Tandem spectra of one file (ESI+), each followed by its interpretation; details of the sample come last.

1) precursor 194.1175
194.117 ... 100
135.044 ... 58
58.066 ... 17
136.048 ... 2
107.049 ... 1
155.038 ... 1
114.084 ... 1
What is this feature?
Mass differences fit C3H9N to 135.044. Main product ions: 135.044 C8H7O2+, 58.066 C3H8N+. Tentatively (4-carboxyphenyl)methyl-trimethylazanium, C[N+](C)(C)Cc1ccc(C(=O)O)cc1 (C11H16NO2, [M]+). Confidence 0.58. RT = 3 s.
Candidates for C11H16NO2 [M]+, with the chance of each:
(4-carboxyphenyl)methyl-trimethylazanium, C[N+](C)(C)Cc1ccc(C(=O)O)cc1 (0.58)
(3-carboxyphenyl)methyl-trimethylazanium, C[N+](C)(C)Cc1cccc(C(=O)O)c1 (0.06)
not listed (0.36)

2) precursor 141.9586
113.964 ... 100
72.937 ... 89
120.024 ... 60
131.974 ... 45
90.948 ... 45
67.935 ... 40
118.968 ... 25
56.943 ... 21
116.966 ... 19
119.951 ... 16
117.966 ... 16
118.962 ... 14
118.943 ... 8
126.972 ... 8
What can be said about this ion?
Likely inorganic or metal-containing ion. Confidence 0.80. RT = 4 s

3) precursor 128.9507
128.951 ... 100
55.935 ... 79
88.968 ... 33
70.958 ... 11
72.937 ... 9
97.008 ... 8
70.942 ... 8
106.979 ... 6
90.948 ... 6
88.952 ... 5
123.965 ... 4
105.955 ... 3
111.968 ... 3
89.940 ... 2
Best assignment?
Likely inorganic or metal-containing ion. Confidence 0.80. RT = 5 s

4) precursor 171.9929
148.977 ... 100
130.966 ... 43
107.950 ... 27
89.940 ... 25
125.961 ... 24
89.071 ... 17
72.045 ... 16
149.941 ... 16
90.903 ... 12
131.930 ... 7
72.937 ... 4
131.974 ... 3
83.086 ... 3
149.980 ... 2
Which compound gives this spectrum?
Likely inorganic or metal-containing ion. Confidence 0.80. RT = 5 s

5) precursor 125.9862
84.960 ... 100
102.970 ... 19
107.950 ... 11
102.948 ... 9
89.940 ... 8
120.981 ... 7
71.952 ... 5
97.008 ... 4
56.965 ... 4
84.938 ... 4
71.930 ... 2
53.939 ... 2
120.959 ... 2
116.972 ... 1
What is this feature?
Likely inorganic or metal-containing ion. Confidence 0.80. RT = 6 s

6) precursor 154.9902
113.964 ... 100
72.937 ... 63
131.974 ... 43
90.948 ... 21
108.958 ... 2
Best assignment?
Likely inorganic or metal-containing ion. Confidence 0.80. RT = 6 s

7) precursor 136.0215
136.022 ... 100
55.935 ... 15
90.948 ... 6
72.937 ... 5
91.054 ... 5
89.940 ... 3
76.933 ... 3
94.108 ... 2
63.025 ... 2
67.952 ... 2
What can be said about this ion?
Likely inorganic or metal-containing ion. Confidence 0.80. RT = 8 s

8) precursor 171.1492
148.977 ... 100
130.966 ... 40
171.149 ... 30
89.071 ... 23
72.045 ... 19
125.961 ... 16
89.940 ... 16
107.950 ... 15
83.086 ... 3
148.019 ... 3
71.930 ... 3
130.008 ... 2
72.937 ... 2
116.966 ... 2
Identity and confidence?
Fragment formulas: 89.071 C3H9N2O+, 72.045 C3H6NO+. Tentative composition C9H19N2O+. Much of the strong signal is not assigned to this ion. RT = 9 s

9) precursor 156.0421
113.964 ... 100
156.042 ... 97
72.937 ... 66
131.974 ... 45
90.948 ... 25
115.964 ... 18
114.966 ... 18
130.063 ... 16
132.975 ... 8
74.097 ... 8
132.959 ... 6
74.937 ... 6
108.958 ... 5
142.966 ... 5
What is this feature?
Likely inorganic or metal-containing ion. A better scan would help confirm this. Confidence 0.78. RT = 10 s

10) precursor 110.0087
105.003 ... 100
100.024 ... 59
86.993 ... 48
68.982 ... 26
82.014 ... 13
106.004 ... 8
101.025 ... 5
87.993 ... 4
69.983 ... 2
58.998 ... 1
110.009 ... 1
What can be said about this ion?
Reads as magnesium adduct ion (MgC3H4NO2+). Confidence 0.96. RT = 13 s

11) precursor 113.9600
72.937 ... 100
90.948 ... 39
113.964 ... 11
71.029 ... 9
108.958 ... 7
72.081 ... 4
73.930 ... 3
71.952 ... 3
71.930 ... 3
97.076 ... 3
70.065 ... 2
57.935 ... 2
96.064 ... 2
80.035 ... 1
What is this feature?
Likely inorganic or metal-containing ion. Confidence 0.80. RT = 13 s

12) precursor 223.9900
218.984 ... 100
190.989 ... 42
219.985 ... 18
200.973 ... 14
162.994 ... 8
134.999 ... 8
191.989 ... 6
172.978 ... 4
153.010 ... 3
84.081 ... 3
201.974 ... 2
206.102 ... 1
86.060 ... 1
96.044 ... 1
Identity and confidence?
Likely metal adduct ion. Confidence 0.58. RT = 14 s

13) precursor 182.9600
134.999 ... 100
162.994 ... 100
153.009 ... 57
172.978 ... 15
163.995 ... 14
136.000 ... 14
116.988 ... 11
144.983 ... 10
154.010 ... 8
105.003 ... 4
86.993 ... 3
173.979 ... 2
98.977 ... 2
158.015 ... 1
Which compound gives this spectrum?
Reads as calcium adduct ion (CaC6H2NO2Na+). Confidence 0.59. RT = 14 s

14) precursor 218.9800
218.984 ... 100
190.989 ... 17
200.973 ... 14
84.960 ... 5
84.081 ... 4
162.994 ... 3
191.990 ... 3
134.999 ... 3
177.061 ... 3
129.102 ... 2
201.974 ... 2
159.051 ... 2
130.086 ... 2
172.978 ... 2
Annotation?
Likely inorganic or metal-containing ion. A better scan would help confirm this. Confidence 0.78. RT = 14 s

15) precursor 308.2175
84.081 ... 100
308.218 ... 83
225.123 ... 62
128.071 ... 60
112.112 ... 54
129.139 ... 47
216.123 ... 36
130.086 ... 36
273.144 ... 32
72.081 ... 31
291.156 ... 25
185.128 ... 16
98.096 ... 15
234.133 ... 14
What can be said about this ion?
Ion C13H30N3O5+, likely [M+H]+ of C13H29N3O5; structure open. A better scan would help confirm this. Confidence 0.86. RT = 14 s

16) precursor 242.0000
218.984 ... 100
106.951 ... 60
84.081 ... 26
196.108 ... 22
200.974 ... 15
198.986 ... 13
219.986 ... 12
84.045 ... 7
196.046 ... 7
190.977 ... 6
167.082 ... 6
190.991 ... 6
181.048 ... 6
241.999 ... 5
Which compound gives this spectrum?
Likely inorganic or metal-containing ion. A better scan would help confirm this. Confidence 0.76. RT = 15 s

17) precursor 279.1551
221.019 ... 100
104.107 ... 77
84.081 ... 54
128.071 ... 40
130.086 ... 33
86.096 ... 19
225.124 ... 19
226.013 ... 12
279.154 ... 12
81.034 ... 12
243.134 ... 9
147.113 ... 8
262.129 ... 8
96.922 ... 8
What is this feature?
Mass differences fit 3 H2O to 225.124. Ion C11H23N2O6+, likely [M+H]+ of C11H22N2O6; structure open. Likely class: Carboxylic acids and derivatives. Confidence 0.91. RT = 15 s.
Candidates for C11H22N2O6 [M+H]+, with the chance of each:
NC(CCCCNCC(=O)C(O)C(O)CO)C(=O)O (0.40)
NC(CCCCNCC1(O)OCC(O)C1O)C(=O)O (0.23)
not listed (0.37)

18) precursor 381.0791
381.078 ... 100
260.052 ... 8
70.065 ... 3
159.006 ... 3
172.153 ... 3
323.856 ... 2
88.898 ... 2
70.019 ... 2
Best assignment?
Likely inorganic or metal-containing ion. A better scan would help confirm this. Confidence 0.78. RT = 16 s

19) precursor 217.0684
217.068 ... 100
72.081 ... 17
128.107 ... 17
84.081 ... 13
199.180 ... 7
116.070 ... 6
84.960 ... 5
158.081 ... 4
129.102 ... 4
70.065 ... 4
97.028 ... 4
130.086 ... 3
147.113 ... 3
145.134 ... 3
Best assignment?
Small ions: 70.065 C4H8N+. RT = 17 s

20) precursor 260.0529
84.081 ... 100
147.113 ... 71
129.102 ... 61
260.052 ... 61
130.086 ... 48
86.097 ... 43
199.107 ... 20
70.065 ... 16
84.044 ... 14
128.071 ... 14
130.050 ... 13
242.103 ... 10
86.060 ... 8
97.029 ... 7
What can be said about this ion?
Tentative composition C6H15NO8P+. This spectrum alone may not be enough to confirm it. Confidence 0.68. RT = 17 s.
Candidates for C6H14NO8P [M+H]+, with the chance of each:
glycero-3-phosphoserine, NC(COP(=O)(O)OCC(O)CO)C(=O)O (0.46)
not listed (0.54)

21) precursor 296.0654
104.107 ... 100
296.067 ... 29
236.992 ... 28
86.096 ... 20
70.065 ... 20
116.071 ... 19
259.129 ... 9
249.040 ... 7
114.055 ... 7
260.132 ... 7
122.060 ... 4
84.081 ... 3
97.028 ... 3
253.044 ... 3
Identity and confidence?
Mass differences fit C3H9N to 236.992. Peaks explained: 236.992 C5H11KO6P+, 104.107 C5H14NO+, 86.096 C5H12N+, 70.065 C4H8N+. Likely Glycero-3-phosphocholine, C[N+](C)(C)CCOP(=O)([O-])OCC(O)CO (C8H20NO6P, [M+K]+). Likely class: Glycerophospholipids. Confidence 0.88. RT = 18 s.
Candidates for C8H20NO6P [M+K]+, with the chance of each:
Glycero-3-phosphocholine, C[N+](C)(C)CCOP(=O)([O-])OCC(O)CO (0.88)
not listed (0.12)

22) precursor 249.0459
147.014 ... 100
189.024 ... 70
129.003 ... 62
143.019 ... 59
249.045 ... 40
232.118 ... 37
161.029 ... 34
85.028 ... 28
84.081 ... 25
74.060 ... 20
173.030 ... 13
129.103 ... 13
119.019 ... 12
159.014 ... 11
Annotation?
Mass differences fit C2H4O2 to 189.024. RT = 19 s

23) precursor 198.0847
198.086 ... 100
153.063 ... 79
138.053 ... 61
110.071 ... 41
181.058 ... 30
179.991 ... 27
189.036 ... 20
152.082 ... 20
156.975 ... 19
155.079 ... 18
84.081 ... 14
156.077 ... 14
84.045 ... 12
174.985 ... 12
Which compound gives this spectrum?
Mass differences fit NH3 to 181.058, HNCO to 155.079, CH3NO to 153.063. Likely Citrulline, NC(=O)NCCCC(N)C(=O)O (C6H13N3O3, [M+Na]+). Likely class: Carboxylic acids and derivatives. A better scan would help confirm this. Confidence 0.81. RT = 19 s.
Candidates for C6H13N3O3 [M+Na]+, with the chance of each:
Citrulline, NC(=O)NCCCC(N)C(=O)O (0.81)
not listed (0.19)

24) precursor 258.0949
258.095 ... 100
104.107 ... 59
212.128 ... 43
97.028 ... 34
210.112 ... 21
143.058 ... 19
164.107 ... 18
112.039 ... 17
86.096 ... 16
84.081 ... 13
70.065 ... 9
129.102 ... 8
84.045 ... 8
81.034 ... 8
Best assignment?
[M+Na]+ of C9H17NO6; a weak lead is Methyl 2-acetamido-2-deoxy-glucopyranoside, COC1OC(CO)C(O)C(O)C1NC(C)=O or something close to it. Likely class: Organooxygen compounds. This ion alone may not settle the call. Confidence 0.63. RT = 21 s

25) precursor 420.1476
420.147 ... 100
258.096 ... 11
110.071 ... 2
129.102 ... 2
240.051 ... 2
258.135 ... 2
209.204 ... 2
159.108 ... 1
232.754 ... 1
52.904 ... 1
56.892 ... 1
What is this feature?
Mass differences fit C6H10O5 to 258.096. Ion C15H27NNaO11+, likely [M+Na]+ of C15H27NO11; structure open. A better scan would help confirm this. Confidence 0.78. RT = 22 s

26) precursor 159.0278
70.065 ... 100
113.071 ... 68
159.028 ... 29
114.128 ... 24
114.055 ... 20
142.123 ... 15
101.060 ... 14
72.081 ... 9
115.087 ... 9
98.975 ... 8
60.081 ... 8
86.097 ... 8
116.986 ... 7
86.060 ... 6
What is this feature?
Composition C5H4N4NaO+; not identified further. May be an in-source fragment. Much of the strong signal is not assigned to this ion. RT = 23 s

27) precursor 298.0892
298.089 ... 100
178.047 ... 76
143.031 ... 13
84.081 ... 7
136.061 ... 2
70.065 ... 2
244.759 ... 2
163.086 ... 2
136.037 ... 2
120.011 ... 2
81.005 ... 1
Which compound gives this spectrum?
Tentative composition C11H17NNaO7+. A better scan would help confirm this. Confidence 0.79. RT = 24 s.
Candidates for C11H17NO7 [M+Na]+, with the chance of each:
CC(O)=NC1C2OCC(O2)C(O)C1OC(C)C(=O)O (0.10)
CC(=O)NC1C2COC(O2)C(O)C1OC(C)C(=O)O (0.03)
not listed (0.87)

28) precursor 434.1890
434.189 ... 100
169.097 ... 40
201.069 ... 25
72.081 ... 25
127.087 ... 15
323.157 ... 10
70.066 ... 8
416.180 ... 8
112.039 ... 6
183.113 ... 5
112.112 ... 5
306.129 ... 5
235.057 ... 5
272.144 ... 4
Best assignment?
Peaks explained: 169.097 C8H13N2O2+, 72.081 C4H10N+. Ion C17H32N5O4S2+, likely [M+H]+ of C17H31N5O4S2; structure open. Confidence 0.87. RT = 24 s

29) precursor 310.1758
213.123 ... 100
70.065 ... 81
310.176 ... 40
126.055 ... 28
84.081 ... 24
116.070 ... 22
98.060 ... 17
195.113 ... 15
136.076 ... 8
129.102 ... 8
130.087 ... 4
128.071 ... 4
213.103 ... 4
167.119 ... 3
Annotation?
Likely Pro-Pro-Pro, O=C(O)C1CCCN1C(=O)C1CCCN1C(=O)C1CCCN1 or a close isomer (C15H23N3O4, [M+H]+). Likely class: Polypeptides. Confidence 0.77. RT = 25 s.
Candidates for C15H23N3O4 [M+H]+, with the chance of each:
Pro-Pro-Pro, O=C(O)C1CCCN1C(=O)C1CCCN1C(=O)C1CCCN1 (0.77)
not listed (0.23)

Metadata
Organism or sample type: Rattus
Acquired on: Q Exactive
Preparation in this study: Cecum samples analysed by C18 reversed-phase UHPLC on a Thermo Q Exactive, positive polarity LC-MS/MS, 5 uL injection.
Material: cecum
Method: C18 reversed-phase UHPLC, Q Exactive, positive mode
Title: SEED - Rat Cecum
